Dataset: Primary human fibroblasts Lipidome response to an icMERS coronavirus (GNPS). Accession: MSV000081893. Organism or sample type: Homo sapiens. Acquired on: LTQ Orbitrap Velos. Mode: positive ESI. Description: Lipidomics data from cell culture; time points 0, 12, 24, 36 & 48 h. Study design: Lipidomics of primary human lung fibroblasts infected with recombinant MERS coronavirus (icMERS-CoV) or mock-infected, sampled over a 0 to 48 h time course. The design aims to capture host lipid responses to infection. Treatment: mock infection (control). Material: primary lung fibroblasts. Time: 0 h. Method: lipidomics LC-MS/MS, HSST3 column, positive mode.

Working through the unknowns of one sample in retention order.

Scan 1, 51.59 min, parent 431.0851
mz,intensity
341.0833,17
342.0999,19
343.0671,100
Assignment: Candidate ion formulas, none certain: C15H19N4O9S+ (score 0.27, explains 86%). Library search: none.

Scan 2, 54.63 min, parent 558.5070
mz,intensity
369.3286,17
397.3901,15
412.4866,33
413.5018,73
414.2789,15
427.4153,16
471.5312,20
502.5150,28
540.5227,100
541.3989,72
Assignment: Tentative composition C33H68NO5+. A better scan would help confirm this.

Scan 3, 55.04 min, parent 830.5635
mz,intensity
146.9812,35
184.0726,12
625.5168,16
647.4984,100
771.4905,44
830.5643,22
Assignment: Neutral losses: C3H9N to 771.4905. Fragment formulas: 771.4905 C43H73NaO8P+, 146.9812 C2H5NaO4P+. Likely formula C46H82NO8P ([M+Na]+, ion C46H82NNaO8P+). Likely class: Glycerophospholipids. Confidence 0.78.

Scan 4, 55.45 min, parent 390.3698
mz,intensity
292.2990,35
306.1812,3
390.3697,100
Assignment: Candidate ion formulas, none certain: C26H48NO+ (score 0.24, explains 54%). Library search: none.

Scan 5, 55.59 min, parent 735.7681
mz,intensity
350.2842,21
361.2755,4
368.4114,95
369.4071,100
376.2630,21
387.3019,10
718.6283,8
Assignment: Candidate ion formulas, none certain: C48H99N2O2+ (score 0.32, explains 83%). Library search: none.

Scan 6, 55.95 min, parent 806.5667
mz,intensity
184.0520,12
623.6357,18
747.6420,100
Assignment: Tentative composition C46H81NO8P+. Some main peaks are unassigned, so the spectrum may be mixed.

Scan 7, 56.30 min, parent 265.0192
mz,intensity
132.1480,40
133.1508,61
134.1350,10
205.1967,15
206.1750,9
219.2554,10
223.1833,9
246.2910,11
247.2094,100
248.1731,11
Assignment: No confident formula. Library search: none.

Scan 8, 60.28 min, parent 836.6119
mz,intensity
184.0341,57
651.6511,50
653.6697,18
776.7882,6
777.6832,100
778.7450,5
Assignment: Tentative composition C46H88NNaO8P+. This ion alone may not settle the call. Confidence 0.59.
